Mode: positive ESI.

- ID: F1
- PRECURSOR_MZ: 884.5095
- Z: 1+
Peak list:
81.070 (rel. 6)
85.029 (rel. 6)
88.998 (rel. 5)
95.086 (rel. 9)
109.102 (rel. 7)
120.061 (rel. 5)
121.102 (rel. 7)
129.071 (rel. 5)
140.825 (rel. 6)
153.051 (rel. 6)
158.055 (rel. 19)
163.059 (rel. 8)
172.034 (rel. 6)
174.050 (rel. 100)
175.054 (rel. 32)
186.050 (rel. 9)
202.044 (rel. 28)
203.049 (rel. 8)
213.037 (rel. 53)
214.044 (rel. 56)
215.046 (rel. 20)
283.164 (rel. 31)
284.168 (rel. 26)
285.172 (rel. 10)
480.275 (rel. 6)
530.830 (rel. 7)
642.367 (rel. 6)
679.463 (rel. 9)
Fragments with one fitting formula: 121.102 C9H13+, 109.102 C8H13+, 95.086 C7H11+, 85.029 C4H5O2+, 81.070 C6H9+. Formula: undetermined. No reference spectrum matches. tR 11.8 min.

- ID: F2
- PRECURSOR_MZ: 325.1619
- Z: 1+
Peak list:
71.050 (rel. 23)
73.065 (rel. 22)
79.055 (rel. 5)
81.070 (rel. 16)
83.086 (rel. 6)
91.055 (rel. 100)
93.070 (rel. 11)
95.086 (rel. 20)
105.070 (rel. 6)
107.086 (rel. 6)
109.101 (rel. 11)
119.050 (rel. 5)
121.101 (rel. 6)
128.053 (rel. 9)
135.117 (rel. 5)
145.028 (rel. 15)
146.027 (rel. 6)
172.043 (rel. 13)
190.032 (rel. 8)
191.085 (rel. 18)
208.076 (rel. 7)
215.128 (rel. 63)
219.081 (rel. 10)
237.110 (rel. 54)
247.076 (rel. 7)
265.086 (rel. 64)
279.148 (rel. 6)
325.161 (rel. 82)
Tentative composition C15H26NaO6+. tR 11.9 min.
Annotated peaks: 71.050 C4H7O+ | 73.065 C4H9O+ | 79.055 C6H7+ | 81.070 C6H9+ | 83.086 C6H11+ | 91.055 C7H7+ | 93.070 C7H9+ | 95.086 C7H11+ | 105.070 C8H9+ | 107.086 C8H11+ | 109.101 C8H13+ | 119.050 C8H7O+ | 121.101 C9H13+ | 135.117 C10H15+ (C5H11NaO6 lost) | 145.028 C9H5O2+ (C6H21NaO4 lost) | 215.128 C11H19O4+ (C4H7NaO2 lost) | 237.110 C11H18NaO4+ (C4H8O2 lost) | 325.161 C15H26NaO6+ precursor

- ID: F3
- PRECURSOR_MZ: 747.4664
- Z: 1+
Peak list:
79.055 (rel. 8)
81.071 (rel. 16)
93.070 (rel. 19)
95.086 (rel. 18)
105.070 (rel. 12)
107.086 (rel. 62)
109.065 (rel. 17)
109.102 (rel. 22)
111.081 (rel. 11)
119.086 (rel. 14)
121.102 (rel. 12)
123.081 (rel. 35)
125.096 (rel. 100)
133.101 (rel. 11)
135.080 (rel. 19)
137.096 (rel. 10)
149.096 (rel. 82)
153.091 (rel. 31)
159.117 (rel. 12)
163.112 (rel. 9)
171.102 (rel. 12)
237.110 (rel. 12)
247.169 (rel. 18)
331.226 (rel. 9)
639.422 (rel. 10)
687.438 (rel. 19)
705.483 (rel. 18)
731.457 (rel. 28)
Candidate ion formulas, none certain: C42H67O11+, score 0.50. If right, neutral C42H66O11, [M+H]+. If C42H67O11+: peaks explained: 331.226 C21H31O3+, 247.169 C16H23O2+, 171.102 C9H15O3+, 163.112 C11H15O+, 159.117 C12H15+, 153.091 C9H13O2+, 149.096 C10H13O+, 137.096 C9H13O+, 135.080 C9H11O+, 133.101 C10H13+, 125.096 C8H13O+, 123.081 C8H11O+, 121.102 C9H13+, 119.086 C9H11+, 111.081 C7H11O+, 109.102 C8H13+, 109.065 C7H9O+, 107.086 C8H11+, 105.070 C8H9+, 95.086 C7H11+, 93.070 C7H9+, 81.071 C6H9+, 79.055 C6H7+. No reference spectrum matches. tR 12.0 min.

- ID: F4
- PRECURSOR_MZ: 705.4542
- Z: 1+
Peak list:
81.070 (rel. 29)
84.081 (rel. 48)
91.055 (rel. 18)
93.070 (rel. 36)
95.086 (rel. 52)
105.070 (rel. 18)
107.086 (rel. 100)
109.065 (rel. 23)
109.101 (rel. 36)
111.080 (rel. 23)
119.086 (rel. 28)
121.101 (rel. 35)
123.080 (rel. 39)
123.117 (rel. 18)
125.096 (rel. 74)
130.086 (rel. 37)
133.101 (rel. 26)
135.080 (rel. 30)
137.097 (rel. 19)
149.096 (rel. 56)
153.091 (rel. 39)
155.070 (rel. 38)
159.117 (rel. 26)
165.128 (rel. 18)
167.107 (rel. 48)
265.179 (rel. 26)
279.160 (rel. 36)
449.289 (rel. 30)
Fragments with one fitting formula: 165.128 C11H17O+, 159.117 C12H15+, 155.070 C8H11O3+, 149.096 C10H13O+, 137.097 C9H13O+, 135.080 C9H11O+, 133.101 C10H13+, 130.086 C6H12NO2+, 125.096 C8H13O+, 123.117 C9H15+, 123.080 C8H11O+, 121.101 C9H13+, 119.086 C9H11+, 111.080 C7H11O+, 109.101 C8H13+, 109.065 C7H9O+, 107.086 C8H11+, 105.070 C8H9+, 95.086 C7H11+, 93.070 C7H9+, 91.055 C7H7+, 84.081 C5H10N+, 81.070 C6H9+. Often a marker: 91.055 (benzyl or tropylium), 84.081 (lysine or pipecolate immonium); isomers are possible. Candidate ion formulas, none certain: C35H65N2O12+, score 0.12. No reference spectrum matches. tR 12.1 min.

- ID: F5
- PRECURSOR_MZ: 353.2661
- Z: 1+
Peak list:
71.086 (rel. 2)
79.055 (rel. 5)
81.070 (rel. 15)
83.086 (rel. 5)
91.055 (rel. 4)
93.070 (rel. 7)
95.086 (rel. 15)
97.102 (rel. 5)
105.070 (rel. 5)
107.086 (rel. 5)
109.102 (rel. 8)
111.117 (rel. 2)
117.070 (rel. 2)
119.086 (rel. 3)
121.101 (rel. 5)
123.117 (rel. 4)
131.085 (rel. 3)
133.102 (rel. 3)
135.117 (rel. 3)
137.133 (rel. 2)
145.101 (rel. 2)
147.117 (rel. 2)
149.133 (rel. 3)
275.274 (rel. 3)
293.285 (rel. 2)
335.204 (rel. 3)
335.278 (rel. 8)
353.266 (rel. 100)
Fragments with one fitting formula: 149.133 C11H17+, 147.117 C11H15+, 145.101 C11H13+, 137.133 C10H17+, 135.117 C10H15+, 133.102 C10H13+, 131.085 C10H11+, 123.117 C9H15+, 121.101 C9H13+, 119.086 C9H11+, 117.070 C9H9+, 111.117 C8H15+, 109.102 C8H13+, 107.086 C8H11+, 105.070 C8H9+, 97.102 C7H13+, 95.086 C7H11+, 93.070 C7H9+, 91.055 C7H7+, 83.086 C6H11+, 81.070 C6H9+, 79.055 C6H7+. Often a marker: 91.055 (benzyl or tropylium); isomers are possible. Formula: undetermined. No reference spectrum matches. tR 12.1 min.

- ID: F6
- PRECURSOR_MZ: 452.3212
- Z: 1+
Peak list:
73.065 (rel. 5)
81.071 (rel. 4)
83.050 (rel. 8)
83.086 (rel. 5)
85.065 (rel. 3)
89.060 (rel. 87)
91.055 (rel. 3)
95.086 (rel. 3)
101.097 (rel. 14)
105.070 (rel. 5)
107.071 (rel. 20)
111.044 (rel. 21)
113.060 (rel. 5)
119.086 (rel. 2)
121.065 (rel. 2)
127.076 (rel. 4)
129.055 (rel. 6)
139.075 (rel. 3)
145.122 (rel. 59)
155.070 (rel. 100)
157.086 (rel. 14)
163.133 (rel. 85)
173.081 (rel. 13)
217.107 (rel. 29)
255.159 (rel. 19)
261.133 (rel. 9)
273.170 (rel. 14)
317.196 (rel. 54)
Likely Bis[2-(2-butoxyethoxy)ethyl] hexandioate, CCCCOCCOCCOC(=O)CCCCC(=O)OCCOCCOCCCC (C22H42O8, [M+NH4]+). tR 12.1 min.
Annotated peaks: 73.065 C4H9O+ (piece *OCCCC) | 83.050 C5H7O+ | 83.086 C6H11+ | 89.060 C4H9O2+ | 101.097 C6H13O+ (piece *CCOCCCC) | 105.070 C8H9+ | 107.071 C4H11O3+ | 111.044 C6H7O2+ | 113.060 C6H9O2+ | 127.076 C7H11O2+ | 129.055 C6H9O3+ | 145.122 C8H17O2+ (piece *CCOCCOCCCC) | 155.070 C8H11O3+ | 157.086 C8H13O3+ | 163.133 C8H19O3+ (piece *OCCOCCOCCCC) | 173.081 C8H13O4+ | 217.107 C10H17O5+
Chance of each structure for C22H42O8 [M+NH4]+: Bis[2-(2-butoxyethoxy)ethyl] hexandioate, CCCCOCCOCCOC(=O)CCCCC(=O)OCCOCCOCCCC: 0.70 | bis[2-(2-butoxyethoxy)ethyl] 2-propylpropanedioate, CCCCOCCOCCOC(=O)C(CCC)C(=O)OCCOCCOCCCC: 0.03 | not listed: 0.27

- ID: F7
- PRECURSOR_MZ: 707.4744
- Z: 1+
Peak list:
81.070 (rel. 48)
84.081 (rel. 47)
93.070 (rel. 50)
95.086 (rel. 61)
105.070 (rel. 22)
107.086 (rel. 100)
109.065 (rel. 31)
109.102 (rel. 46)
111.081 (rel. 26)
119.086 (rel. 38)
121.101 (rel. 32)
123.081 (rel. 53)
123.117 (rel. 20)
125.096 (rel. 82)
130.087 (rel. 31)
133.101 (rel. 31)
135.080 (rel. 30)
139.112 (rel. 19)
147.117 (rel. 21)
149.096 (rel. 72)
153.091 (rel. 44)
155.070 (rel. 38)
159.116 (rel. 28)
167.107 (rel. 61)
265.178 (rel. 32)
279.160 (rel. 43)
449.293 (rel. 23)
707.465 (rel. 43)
Fragments with one fitting formula: 155.070 C8H11O3+, 149.096 C10H13O+, 147.117 C11H15+, 139.112 C9H15O+, 135.080 C9H11O+, 133.101 C10H13+, 130.087 C6H12NO2+, 125.096 C8H13O+, 123.117 C9H15+, 123.081 C8H11O+, 121.101 C9H13+, 119.086 C9H11+, 111.081 C7H11O+, 109.102 C8H13+, 109.065 C7H9O+, 107.086 C8H11+, 105.070 C8H9+, 95.086 C7H11+, 93.070 C7H9+, 84.081 C5H10N+, 81.070 C6H9+. Often a marker: 84.081 (lysine or pipecolate immonium); isomers are possible. Formula: undetermined. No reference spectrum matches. tR 12.2 min.

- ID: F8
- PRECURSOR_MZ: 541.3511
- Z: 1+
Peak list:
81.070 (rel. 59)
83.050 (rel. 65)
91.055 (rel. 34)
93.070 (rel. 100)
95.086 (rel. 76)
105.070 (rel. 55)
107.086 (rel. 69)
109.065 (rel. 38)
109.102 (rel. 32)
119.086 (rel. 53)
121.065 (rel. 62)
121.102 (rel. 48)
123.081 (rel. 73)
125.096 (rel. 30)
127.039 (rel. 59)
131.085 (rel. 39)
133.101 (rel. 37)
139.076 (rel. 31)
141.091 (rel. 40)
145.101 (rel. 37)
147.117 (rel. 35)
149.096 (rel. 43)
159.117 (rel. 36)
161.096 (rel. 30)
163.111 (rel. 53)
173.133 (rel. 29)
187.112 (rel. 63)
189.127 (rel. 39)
C33H49O6+; most likely C33H48O6 as [M+H]+. No structure assigned. tR 12.3 min.
Annotated peaks: 81.070 C6H9+ | 83.050 C5H7O+ | 91.055 C7H7+ | 93.070 C7H9+ | 95.086 C7H11+ | 105.070 C8H9+ | 107.086 C8H11+ | 109.065 C7H9O+ | 109.102 C8H13+ | 119.086 C9H11+ | 121.065 C8H9O+ | 121.102 C9H13+ | 123.081 C8H11O+ | 125.096 C8H13O+ | 127.039 C6H7O3+ | 131.085 C10H11+ | 133.101 C10H13+ | 139.076 C8H11O2+ | 141.091 C8H13O2+ | 145.101 C11H13+ | 147.117 C11H15+ | 149.096 C10H13O+ | 159.117 C12H15+ | 161.096 C11H13O+ | 163.111 C11H15O+ | 173.133 C13H17+ | 187.112 C13H15O+ | 189.127 C13H17O+
Chance of each structure for C33H48O6 [M+H]+: Leptomycin, CCC(C=CC1OC(=O)C=CC1C)=CC(C)CC=CC(C)=CC(C)C(=O)C(C)C(O)C(C)CC(C)=CC(=O)O: 0.19 | not listed: 0.81

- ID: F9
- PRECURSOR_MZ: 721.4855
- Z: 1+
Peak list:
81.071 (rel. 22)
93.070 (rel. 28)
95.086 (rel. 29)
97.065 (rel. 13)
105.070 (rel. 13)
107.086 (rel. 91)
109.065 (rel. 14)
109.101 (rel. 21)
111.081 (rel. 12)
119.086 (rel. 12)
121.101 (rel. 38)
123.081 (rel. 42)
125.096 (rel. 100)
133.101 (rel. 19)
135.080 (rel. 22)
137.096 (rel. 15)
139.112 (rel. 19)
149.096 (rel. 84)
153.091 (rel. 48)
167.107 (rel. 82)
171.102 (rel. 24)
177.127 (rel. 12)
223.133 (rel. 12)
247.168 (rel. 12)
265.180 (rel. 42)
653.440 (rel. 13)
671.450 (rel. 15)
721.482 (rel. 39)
C41H69O10+; most likely C41H70O11 as [M+H-H2O]+. No structure assigned. tR 12.3 min.
Annotated peaks: 81.071 C6H9+ | 93.070 C7H9+ | 95.086 C7H11+ | 97.065 C6H9O+ | 105.070 C8H9+ | 107.086 C8H11+ | 109.065 C7H9O+ | 109.101 C8H13+ | 111.081 C7H11O+ | 119.086 C9H11+ | 121.101 C9H13+ | 123.081 C8H11O+ | 125.096 C8H13O+ | 133.101 C10H13+ | 135.080 C9H11O+ | 137.096 C9H13O+ | 139.112 C9H15O+ | 149.096 C10H13O+ | 153.091 C9H13O2+ | 167.107 C10H15O2+ | 171.102 C9H15O3+ | 177.127 C12H17O+ | 223.133 C13H19O3+ | 265.180 C16H25O3+ | 721.482 C41H69O10+ precursor
Chance of each structure for C41H70O11 [M+H-H2O]+: COC1CC(CC2CCC(C)C(C(C)C(=O)O)O2)OC2(OC(C)(C3CCC(C)(C4OC(C5OC(CO)(OC)C(C)CC5C)CC4C)O3)CC2C)C1C: 0.08 | COCC1(O)OC(C2CC(C)C(C3(C)CCC(C4(C)CC(C)C5(OC(CC6CCC(C)C(C(C)C(=O)O)O6)CC(OC)C5C)O4)O3)O2)C(C)CC1C: 0.04 | COC(=O)C(C)C1OC(CC2CC(OC)C(C)C3(O2)OC(C)(C2CCC(C)(C4OC(C5OC(O)(CO)C(C)CC5C)CC4C)O2)CC3C)CCC1C (in silico): 0.03 | not listed: 0.85

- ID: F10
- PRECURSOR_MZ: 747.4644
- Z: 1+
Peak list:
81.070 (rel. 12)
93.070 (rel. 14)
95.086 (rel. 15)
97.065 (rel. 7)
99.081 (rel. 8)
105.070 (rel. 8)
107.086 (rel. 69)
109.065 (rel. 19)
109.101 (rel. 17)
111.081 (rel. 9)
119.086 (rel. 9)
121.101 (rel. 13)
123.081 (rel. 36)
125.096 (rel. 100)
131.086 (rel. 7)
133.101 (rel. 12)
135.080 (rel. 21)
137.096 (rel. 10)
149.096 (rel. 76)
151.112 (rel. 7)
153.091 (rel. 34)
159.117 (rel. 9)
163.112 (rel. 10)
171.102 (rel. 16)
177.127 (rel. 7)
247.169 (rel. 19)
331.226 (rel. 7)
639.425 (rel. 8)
Fragments with one fitting formula: 171.102 C9H15O3+, 163.112 C11H15O+, 159.117 C12H15+, 151.112 C10H15O+, 149.096 C10H13O+, 137.096 C9H13O+, 135.080 C9H11O+, 133.101 C10H13+, 131.086 C10H11+, 125.096 C8H13O+, 123.081 C8H11O+, 121.101 C9H13+, 119.086 C9H11+, 111.081 C7H11O+, 109.101 C8H13+, 109.065 C7H9O+, 107.086 C8H11+, 105.070 C8H9+, 99.081 C6H11O+, 97.065 C6H9O+, 95.086 C7H11+, 93.070 C7H9+, 81.070 C6H9+. Candidate ion formulas, none certain: C35H72O14P+, score 0.22; C40H68NaO11+, score 0.10. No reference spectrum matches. tR 12.5 min.

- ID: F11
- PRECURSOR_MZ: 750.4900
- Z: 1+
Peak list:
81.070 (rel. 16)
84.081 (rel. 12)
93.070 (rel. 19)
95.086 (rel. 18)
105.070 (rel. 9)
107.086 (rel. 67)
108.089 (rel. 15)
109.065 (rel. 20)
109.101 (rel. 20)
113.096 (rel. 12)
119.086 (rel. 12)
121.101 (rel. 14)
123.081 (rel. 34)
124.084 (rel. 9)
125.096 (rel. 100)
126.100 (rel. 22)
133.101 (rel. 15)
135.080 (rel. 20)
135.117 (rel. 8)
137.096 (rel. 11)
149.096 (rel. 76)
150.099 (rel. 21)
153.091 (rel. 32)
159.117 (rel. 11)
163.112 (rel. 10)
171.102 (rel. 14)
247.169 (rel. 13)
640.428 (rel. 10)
Fragments with one fitting formula: 171.102 C9H15O3+, 163.112 C11H15O+, 159.117 C12H15+, 149.096 C10H13O+, 137.096 C9H13O+, 135.117 C10H15+, 135.080 C9H11O+, 133.101 C10H13+, 125.096 C8H13O+, 123.081 C8H11O+, 121.101 C9H13+, 119.086 C9H11+, 113.096 C7H13O+, 109.101 C8H13+, 109.065 C7H9O+, 107.086 C8H11+, 105.070 C8H9+, 95.086 C7H11+, 93.070 C7H9+, 84.081 C5H10N+, 81.070 C6H9+. Formula: undetermined. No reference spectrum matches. tR 12.5 min.

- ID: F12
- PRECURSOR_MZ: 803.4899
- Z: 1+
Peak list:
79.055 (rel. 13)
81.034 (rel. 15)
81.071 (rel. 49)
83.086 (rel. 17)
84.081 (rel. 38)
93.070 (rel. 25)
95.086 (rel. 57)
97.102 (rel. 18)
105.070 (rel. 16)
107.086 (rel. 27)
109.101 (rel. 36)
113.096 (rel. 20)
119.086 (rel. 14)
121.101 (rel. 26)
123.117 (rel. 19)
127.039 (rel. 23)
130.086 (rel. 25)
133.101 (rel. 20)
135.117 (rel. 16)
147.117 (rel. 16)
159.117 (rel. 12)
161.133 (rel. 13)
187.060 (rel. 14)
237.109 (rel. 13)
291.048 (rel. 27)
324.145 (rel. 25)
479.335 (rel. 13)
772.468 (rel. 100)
Fragments with one fitting formula: 161.133 C12H17+, 159.117 C12H15+, 147.117 C11H15+, 135.117 C10H15+, 133.101 C10H13+, 130.086 C6H12NO2+, 127.039 C6H7O3+, 123.117 C9H15+, 121.101 C9H13+, 119.086 C9H11+, 113.096 C7H13O+, 109.101 C8H13+, 107.086 C8H11+, 105.070 C8H9+, 97.102 C7H13+, 95.086 C7H11+, 93.070 C7H9+, 84.081 C5H10N+, 83.086 C6H11+, 81.071 C6H9+, 81.034 C5H5O+. Often a marker: 84.081 (lysine or pipecolate immonium); isomers are possible. Formula: undetermined. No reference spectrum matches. tR 12.6 min.

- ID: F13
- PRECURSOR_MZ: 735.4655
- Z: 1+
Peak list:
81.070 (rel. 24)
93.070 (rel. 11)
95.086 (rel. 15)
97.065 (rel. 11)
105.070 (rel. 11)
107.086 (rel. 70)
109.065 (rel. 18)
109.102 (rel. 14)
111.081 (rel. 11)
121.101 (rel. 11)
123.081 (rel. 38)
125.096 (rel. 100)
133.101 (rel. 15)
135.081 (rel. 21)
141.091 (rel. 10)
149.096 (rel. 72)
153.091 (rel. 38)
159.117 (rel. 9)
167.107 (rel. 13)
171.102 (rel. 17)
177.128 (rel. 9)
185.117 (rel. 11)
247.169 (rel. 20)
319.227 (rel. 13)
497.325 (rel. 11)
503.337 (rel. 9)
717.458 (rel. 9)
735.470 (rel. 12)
C41H67O11+; most likely C41H66O11 as [M+H]+. No structure assigned. tR 12.6 min.
Annotated peaks: 81.070 C6H9+ | 93.070 C7H9+ | 95.086 C7H11+ | 97.065 C6H9O+ | 105.070 C8H9+ | 107.086 C8H11+ | 109.065 C7H9O+ | 109.102 C8H13+ | 111.081 C7H11O+ | 121.101 C9H13+ | 123.081 C8H11O+ | 125.096 C8H13O+ | 133.101 C10H13+ | 135.081 C9H11O+ | 141.091 C8H13O2+ | 149.096 C10H13O+ | 153.091 C9H13O2+ | 159.117 C12H15+ | 167.107 C10H15O2+ | 171.102 C9H15O3+ | 177.128 C12H17O+ | 185.117 C10H17O3+ | 247.169 C16H23O2+ | 319.227 C20H31O3+ | 503.337 C30H47O6+ | 717.458 C41H65O10+ (H2O lost) | 735.470 C41H67O11+ precursor

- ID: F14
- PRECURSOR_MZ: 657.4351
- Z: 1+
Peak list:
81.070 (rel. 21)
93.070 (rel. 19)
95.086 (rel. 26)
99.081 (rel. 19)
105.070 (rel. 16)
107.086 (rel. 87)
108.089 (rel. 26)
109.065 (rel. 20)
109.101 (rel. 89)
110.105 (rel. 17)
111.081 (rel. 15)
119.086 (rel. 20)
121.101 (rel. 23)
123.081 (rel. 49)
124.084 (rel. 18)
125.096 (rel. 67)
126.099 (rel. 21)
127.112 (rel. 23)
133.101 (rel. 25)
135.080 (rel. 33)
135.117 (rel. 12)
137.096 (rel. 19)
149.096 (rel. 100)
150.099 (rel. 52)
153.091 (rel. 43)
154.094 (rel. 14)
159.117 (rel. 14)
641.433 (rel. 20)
[M+H]+ of C39H60O8; a weak lead is C=CC=CCCC1OC2CCC3(C)OC4C(O)CC5(C)OC(CCC=C(C)C(C)=CC=O)C(C)CC5OC4CC3OC2CCC1(C)O or something close to it. tR 12.7 min.
Annotated peaks: 81.070 C6H9+ | 93.070 C7H9+ | 95.086 C7H11+ | 99.081 C6H11O+ | 105.070 C8H9+ | 107.086 C8H11+ | 109.065 C7H9O+ | 109.101 C8H13+ | 111.081 C7H11O+ | 119.086 C9H11+ | 121.101 C9H13+ | 123.081 C8H11O+ | 125.096 C8H13O+ | 127.112 C8H15O+ | 133.101 C10H13+ | 135.080 C9H11O+ | 135.117 C10H15+ | 137.096 C9H13O+ | 149.096 C10H13O+ | 153.091 C9H13O2+ | 159.117 C12H15+
Chance of each structure for C39H60O8 [M+H]+: C=CC=CCCC1OC2CCC3(C)OC4C(O)CC5(C)OC(CCC=C(C)C(C)=CC=O)C(C)CC5OC4CC3OC2CCC1(C)O: 0.17 | C=CC=CCCC1CC(C)(O)CC2OC3CC4OC5CC(C)C(CCC=C(C)C(C)=CC=O)OC5(C)CC(O)C4OC3(C)CCC2O1: 0.10 | not listed: 0.73

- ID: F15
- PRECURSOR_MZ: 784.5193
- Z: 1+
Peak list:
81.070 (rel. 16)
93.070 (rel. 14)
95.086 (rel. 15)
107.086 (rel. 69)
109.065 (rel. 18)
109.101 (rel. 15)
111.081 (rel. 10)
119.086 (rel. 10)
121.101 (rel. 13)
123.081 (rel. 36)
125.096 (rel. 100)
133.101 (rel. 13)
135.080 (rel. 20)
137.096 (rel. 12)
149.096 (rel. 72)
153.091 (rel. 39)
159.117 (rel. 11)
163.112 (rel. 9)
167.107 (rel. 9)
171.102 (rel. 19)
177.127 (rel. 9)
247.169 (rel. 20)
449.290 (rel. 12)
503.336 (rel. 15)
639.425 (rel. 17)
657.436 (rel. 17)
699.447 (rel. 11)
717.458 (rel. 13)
[M+NH4]+ of C42H70O12; a weak lead is COC1CC(CC2CCC(C)C(C(C)C(=O)O)O2)OC2(OC(C)(C3CCC(C)(C4OC(C5OC(O)(COC(C)=O)C(C)CC5C)CC4C)O3)CC2C)C1C or something close to it. tR 12.7 min.
Annotated peaks: 81.070 C6H9+ | 93.070 C7H9+ | 95.086 C7H11+ | 107.086 C8H11+ | 109.065 C7H9O+ | 109.101 C8H13+ | 111.081 C7H11O+ | 119.086 C9H11+ | 121.101 C9H13+ | 123.081 C8H11O+ | 125.096 C8H13O+ | 133.101 C10H13+ | 135.080 C9H11O+ | 137.096 C9H13O+ | 149.096 C10H13O+ | 153.091 C9H13O2+ | 159.117 C12H15+ | 163.112 C11H15O+ | 167.107 C10H15O2+ | 171.102 C9H15O3+ | 177.127 C12H17O+ | 247.169 C16H23O2+ | 449.290 C26H41O6+ | 639.425 C39H59O7+ (C3H15NO5 lost) | 657.436 C39H61O8+ (C3H13NO4 lost) | 699.447 C41H63O9+ (CH11NO3 lost) | 717.458 C41H65O10+ (CH9NO2 lost)
Chance of each structure for C42H70O12 [M+NH4]+: COC1CC(CC2CCC(C)C(C(C)C(=O)O)O2)OC2(OC(C)(C3CCC(C)(C4OC(C5OC(O)(COC(C)=O)C(C)CC5C)CC4C)O3)CC2C)C1C: 0.39 | not listed: 0.61

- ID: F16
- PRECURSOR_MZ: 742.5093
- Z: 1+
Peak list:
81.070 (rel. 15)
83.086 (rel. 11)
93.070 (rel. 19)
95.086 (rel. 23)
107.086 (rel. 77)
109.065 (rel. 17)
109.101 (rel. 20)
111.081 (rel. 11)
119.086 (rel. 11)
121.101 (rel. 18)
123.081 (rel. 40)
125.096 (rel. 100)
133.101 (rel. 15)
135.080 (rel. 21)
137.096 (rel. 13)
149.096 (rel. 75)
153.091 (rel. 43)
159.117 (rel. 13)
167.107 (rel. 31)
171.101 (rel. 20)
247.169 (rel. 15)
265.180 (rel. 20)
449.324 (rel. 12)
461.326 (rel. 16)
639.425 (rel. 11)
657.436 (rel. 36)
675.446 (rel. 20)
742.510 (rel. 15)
Tentatively Nigericin, COC1CC(CC2CCC(C)C(C(C)C(=O)O)O2)OC2(OC(C)(C3CCC(C)(C4OC(C5OC(O)(CO)C(C)CC5C)CC4C)O3)CC2C)C1C (C40H68O11, [M+NH4]+). tR 12.7 min.
Annotated peaks: 81.070 C6H9+ | 83.086 C6H11+ | 93.070 C7H9+ | 95.086 C7H11+ | 107.086 C8H11+ | 109.065 C7H9O+ | 109.101 C8H13+ | 111.081 C7H11O+ | 119.086 C9H11+ | 121.101 C9H13+ | 123.081 C8H11O+ | 125.096 C8H13O+ | 133.101 C10H13+ | 135.080 C9H11O+ | 137.096 C9H13O+ | 149.096 C10H13O+ | 153.091 C9H13O2+ | 159.117 C12H15+ | 167.107 C10H15O2+ | 171.101 C9H15O3+ | 247.169 C16H23O2+ | 265.180 C16H25O3+ | 461.326 C28H45O5+ | 639.425 C39H59O7+ (CH13NO4 lost) | 657.436 C39H61O8+ (CH11NO3 lost) | 675.446 C39H63O9+ (CH9NO2 lost) | 742.510 C40H72NO11+ precursor
Chance of each structure for C40H68O11 [M+NH4]+: Nigericin, COC1CC(CC2CCC(C)C(C(C)C(=O)O)O2)OC2(OC(C)(C3CCC(C)(C4OC(C5OC(O)(CO)C(C)CC5C)CC4C)O3)CC2C)C1C: 0.53 | Abierixin, COC1CC(CC(O)CCC(C)C=C(C)C(=O)O)OC2(OC(C)(C3CCC(C)(C4OC(C5OC(O)(CO)C(C)CC5C)CC4C)O3)CC2C)C1C: 0.12 | CC1CC(C)C(O)(CO)OC1C1CC(C)C(C2(C)CCC(C3(C)CC(C)C4(OC(CC5CCC(C)C(C(C)C(=O)O)O5)CC(CO)C4C)O3)O2)O1: 0.04 | not listed: 0.31

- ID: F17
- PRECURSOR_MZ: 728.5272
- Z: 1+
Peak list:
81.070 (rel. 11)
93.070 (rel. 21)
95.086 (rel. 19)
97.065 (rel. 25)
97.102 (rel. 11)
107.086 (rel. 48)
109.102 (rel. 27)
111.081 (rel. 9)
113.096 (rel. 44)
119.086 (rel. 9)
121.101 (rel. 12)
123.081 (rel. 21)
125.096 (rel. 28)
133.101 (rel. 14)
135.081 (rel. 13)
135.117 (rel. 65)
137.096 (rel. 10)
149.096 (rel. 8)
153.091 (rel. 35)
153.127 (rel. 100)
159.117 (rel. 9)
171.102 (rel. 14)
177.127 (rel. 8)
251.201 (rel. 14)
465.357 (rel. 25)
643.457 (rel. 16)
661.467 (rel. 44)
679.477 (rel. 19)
Fragments with one fitting formula: 171.102 C9H15O3+, 159.117 C12H15+, 153.127 C10H17O+, 149.096 C10H13O+, 137.096 C9H13O+, 135.117 C10H15+, 135.081 C9H11O+, 133.101 C10H13+, 125.096 C8H13O+, 123.081 C8H11O+, 121.101 C9H13+, 119.086 C9H11+, 113.096 C7H13O+, 111.081 C7H11O+, 109.102 C8H13+, 107.086 C8H11+, 97.102 C7H13+, 97.065 C6H9O+, 95.086 C7H11+, 93.070 C7H9+, 81.070 C6H9+. Candidate ion formulas, none certain: C38H75NNaO10+, score 0.20. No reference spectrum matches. tR 12.8 min.

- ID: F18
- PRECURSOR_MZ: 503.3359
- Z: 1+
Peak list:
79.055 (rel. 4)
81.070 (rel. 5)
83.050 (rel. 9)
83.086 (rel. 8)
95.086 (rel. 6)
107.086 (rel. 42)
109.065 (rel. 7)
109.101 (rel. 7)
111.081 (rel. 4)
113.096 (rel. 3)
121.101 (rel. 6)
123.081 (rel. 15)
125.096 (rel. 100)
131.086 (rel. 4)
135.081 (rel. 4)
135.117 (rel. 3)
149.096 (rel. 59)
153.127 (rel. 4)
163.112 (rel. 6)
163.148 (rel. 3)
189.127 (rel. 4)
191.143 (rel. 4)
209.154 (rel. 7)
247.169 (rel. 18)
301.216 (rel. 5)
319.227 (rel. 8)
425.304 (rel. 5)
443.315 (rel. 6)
Tentative composition C30H47O6+. This scan alone may not settle the call. tR 12.9 min.
Annotated peaks: 81.070 C6H9+ | 83.050 C5H7O+ | 83.086 C6H11+ | 95.086 C7H11+ | 107.086 C8H11+ | 109.065 C7H9O+ | 109.101 C8H13+ | 121.101 C9H13+ | 123.081 C8H11O+ | 125.096 C8H13O+ | 149.096 C10H13O+ | 153.127 C10H17O+ | 163.112 C11H15O+ | 189.127 C13H17O+ | 191.143 C13H19O+ | 209.154 C13H21O2+ | 247.169 C16H23O2+ | 301.216 C20H29O2+ | 319.227 C20H31O3+ (C10H16O3 lost) | 425.304 C28H41O3+ (C2H6O3 lost) | 443.315 C28H43O4+ (C2H4O2 lost)

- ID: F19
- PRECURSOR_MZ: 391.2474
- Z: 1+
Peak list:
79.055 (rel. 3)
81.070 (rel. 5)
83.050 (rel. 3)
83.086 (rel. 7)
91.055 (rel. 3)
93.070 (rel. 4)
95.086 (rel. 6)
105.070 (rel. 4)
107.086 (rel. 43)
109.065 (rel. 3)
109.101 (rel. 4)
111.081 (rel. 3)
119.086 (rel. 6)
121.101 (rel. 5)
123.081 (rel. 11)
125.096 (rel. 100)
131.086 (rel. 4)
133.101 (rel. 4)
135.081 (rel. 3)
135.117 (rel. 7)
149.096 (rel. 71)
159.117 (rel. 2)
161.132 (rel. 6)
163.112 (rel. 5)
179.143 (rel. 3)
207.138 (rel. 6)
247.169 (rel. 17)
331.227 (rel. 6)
Tentative composition C23H35O5+. tR 12.9 min.
Annotated peaks: 81.070 C6H9+ | 83.086 C6H11+ | 95.086 C7H11+ | 105.070 C8H9+ | 107.086 C8H11+ | 109.101 C8H13+ | 119.086 C9H11+ | 121.101 C9H13+ | 123.081 C8H11O+ | 125.096 C8H13O+ | 133.101 C10H13+ | 135.117 C10H15+ | 149.096 C10H13O+ | 161.132 C12H17+ | 163.112 C11H15O+ | 207.138 C13H19O2+ (C10H16O3 lost) | 247.169 C16H23O2+ (C7H12O3 lost) | 331.227 C21H31O3+ (C2H4O2 lost)

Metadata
MS platform: Q Exactive
This injection: medium: YMS; run type: medium control; extract: methanol
Title: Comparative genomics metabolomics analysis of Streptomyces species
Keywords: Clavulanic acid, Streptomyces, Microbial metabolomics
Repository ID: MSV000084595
